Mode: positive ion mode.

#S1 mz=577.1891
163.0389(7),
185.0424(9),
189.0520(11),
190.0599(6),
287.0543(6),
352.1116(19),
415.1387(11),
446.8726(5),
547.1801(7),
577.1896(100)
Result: Best ion formula, uncertain: C26H34NaO13+. (p = 0.85). Retention 260 s.
Assigned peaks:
  163.0389 C9H7O3+
  185.0424 C6H10NaO5+
  189.0520 C9H10NaO3+
  190.0599 C9H11NaO3+•
  352.1116 C15H21NaO8+•
  547.1801 C25H32NaO12+ loss of CH2O
  577.1896 precursor

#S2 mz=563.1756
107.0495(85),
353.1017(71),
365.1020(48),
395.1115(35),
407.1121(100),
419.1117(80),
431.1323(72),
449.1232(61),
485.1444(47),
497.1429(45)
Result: The ion is C27H31O13+. (p = 0.98). Retention 263 s.
Assigned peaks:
  107.0495 C7H7O+
  353.1017 C20H17O6+
  365.1020 C21H17O6+ loss of C6H14O7
  395.1115 C22H19O7+ loss of C5H12O6
  419.1117 C24H19O7+ loss of C3H12O6
  431.1323 C22H23O9+ loss of C5H8O4
  449.1232 C25H21O8+ loss of C2H10O5
  485.1444 C25H25O10+ loss of C2H6O3
  497.1429 C26H25O10+ loss of CH6O3

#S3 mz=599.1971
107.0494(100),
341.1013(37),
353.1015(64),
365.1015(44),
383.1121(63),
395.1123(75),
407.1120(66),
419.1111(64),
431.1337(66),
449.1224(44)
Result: [M+H]+ of C27H34O15; best candidate, uncertain: Phloretin + C-Hex, C-Hex, O=C(CCc1ccc(O)cc1)c1c(O)c(C2OC(CO)C(O)C(O)C2O)c(O)c(C2OC(CO)C(O)C(O)C2O)c1O. Class: Linear 1,3-diarylpropanoids. (p = 0.52). Retention 264 s.
Possible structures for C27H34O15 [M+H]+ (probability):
  52% Phloretin + C-Hex, C-Hex, O=C(CCc1ccc(O)cc1)c1c(O)c(C2OC(CO)C(O)C(O)C2O)c(O)c(C2OC(CO)C(O)C(O)C2O)c1O
  3% O=C(CCc1cc(C2OC(CO)C(O)C(O)C2O)c(O)c(C2OC(CO)C(O)C(O)C2O)c1)c1c(O)cc(O)cc1O
  45% none of these
Assigned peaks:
  107.0494 C7H7O+
  341.1013 C19H17O6+
  419.1111 C24H19O7+ loss of C3H16O8
  431.1337 C22H23O9+ loss of C5H12O6
  449.1224 C25H21O8+ loss of C2H14O7

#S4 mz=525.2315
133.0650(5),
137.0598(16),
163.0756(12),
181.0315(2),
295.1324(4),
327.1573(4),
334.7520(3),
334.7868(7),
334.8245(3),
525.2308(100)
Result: Ion C26H37O11+, likely [M+H]+ of C26H36O11; structure open. A better scan would help confirm this. (p = 0.84). Retention 272 s.
Possible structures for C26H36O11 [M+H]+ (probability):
  11% Secoisolariciresinol monoglucoside, COc1cc(CC(CO)C(COC2OC(CO)C(O)C(O)C2O)Cc2ccc(O)c(OC)c2)ccc1O
  89% none of these
Assigned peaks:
  133.0650 C9H9O+
  137.0598 C8H9O2+
  163.0756 C10H11O2+
  525.2308 precursor

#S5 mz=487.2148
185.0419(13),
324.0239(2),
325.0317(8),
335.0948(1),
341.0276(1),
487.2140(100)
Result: Best ion formula, uncertain: C21H36NaO11+. A better scan would help confirm this. (p = 0.89). Retention 272 s.
Possible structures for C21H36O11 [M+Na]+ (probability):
  11% C=CC(C)(CCC=C(C)CO)OC1OC(COC2OCC(O)C(O)C2O)C(O)C(O)C1O
  3% C=CC(C)(CCC=C(C)CO)OC1OC(COC2OCC(O)(CO)C2O)C(O)C(O)C1O
  86% none of these
Assigned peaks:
  185.0419 C6H10NaO5+
  335.0948 C11H20NaO10+ loss of C10H16O
  487.2140 precursor

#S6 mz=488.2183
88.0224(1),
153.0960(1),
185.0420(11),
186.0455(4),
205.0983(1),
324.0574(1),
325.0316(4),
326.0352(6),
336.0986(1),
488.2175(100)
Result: Best ion formula, uncertain: C21H36NaO11+. What was isolated is the M+1 isotope of that ion. Retention 272 s.

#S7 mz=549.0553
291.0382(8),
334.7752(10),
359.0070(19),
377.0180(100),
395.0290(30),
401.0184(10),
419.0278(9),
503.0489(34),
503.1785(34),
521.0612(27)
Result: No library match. No formula scored well. Precursor loses CO to 521.0612, CH2O2 to 503.0489. Retention 272 s.

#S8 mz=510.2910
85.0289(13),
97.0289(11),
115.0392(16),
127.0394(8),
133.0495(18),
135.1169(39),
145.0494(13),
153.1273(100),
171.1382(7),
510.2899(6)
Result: Best ion formula, uncertain: C23H44NO11+. (p = 0.61). Retention 274 s.
Assigned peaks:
  85.0289 C4H5O2+
  97.0289 C5H5O2+
  115.0392 C5H7O3+
  127.0394 C6H7O3+
  133.0495 C5H9O4+
  135.1169 C10H15+
  145.0494 C6H9O4+
  153.1273 C10H17O+
  171.1382 C10H19O2+
  510.2899 precursor

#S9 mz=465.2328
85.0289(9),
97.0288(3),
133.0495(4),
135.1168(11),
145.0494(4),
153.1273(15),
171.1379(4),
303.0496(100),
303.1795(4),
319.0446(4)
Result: Best ion formula, uncertain: C21H37O11+. Some main peaks are unassigned, so the spectrum may be mixed. Retention 274 s.

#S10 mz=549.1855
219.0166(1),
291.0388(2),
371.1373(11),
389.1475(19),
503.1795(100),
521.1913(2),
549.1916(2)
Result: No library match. Candidate ion formulas, none certain: C29H29N2O9+ (score 0.20, explains 100%); C20H37O15S+ (score 0.10, explains 100%). Precursor loses CH2O2 to 503.1795. Retention 278 s.

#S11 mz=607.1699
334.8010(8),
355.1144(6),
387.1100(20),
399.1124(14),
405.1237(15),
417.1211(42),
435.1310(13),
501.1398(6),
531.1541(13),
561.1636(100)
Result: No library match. Candidate ion formulas, none certain: C34H27N2O9+ (score 0.18, explains 77%). Precursor loses CH2O2 to 561.1636. Retention 284 s.

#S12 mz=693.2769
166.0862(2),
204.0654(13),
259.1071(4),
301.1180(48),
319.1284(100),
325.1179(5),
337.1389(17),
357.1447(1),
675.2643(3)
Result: Ion C35H41N4O11+, likely [M+H]+ of C35H40N4O11; structure open. Class: Tetrapyrroles and derivatives. (p = 0.74). Retention 286 s.
Possible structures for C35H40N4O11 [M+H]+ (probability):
  11% COC(=O)C1C(=O)c2c([nH]c(Cc3[nH]c(C=O)c(C)c3CCO)c2C)C1c1[nH]c(C=C2NC(=O)C(C(O)CO)=C2CO)c(C)c1CCC(=O)O (in silico)
  89% none of these
Assigned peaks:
  204.0654 C11H10NO3+
  259.1071 C14H15N2O3+
  301.1180 C16H17N2O4+
  319.1284 C16H19N2O5+
  325.1179 C18H17N2O4+
  337.1389 C16H21N2O6+

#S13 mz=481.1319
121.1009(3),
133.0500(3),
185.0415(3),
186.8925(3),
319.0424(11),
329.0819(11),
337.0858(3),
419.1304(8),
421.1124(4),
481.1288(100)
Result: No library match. Candidate ion formulas, none certain: C26H25O7S+ (score 0.18, explains 85%). Precursor loses C2H4O2 to 421.1124. Small ions: 121.1009 C9H13+. Retention 287 s.

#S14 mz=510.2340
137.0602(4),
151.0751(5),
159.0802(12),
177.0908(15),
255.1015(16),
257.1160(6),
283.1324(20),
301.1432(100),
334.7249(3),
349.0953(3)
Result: [M+NH4]+ of C25H32O10; a weak lead is COc1cc(C2Oc3c(OC)cc(CCCO)cc3C2COC2OC(CO)C(O)C2O)ccc1O or something close to it. Class: 2-arylbenzofuran flavonoids. (p = 0.52). Retention 288 s.
Assigned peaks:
  151.0751 C9H11O2+
  159.0802 C11H11O+
  177.0908 C11H13O2+
  255.1015 C16H15O3+
  283.1324 C18H19O3+
  301.1432 C18H21O4+

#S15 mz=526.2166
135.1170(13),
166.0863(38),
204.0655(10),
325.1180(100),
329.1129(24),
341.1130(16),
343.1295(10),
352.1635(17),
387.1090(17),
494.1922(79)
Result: Ion C27H32N3O8+, likely [M+H]+ of C27H31N3O8; structure open. Class: Tetrapyrroles and derivatives. (p = 0.83). Retention 293 s.
Assigned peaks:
  135.1170 C10H15+
  166.0863 C9H12NO2+
  204.0655 C11H10NO3+
  325.1180 C18H17N2O4+
  329.1129 C17H17N2O5+ loss of C10H15NO3
  341.1130 C18H17N2O5+ loss of C9H15NO3
  343.1295 C18H19N2O5+ loss of C9H13NO3
  352.1635 C17H24N2O6+•
  387.1090 C20H19O8+ loss of C7H13N3
  494.1922 C26H28N3O7+ loss of CH4O

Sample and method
Organism or sample type: Rhus aromatica
Acquired on: Orbitrap Fusion
Setting: botanical garden, adult live plants
Material: stem
Title: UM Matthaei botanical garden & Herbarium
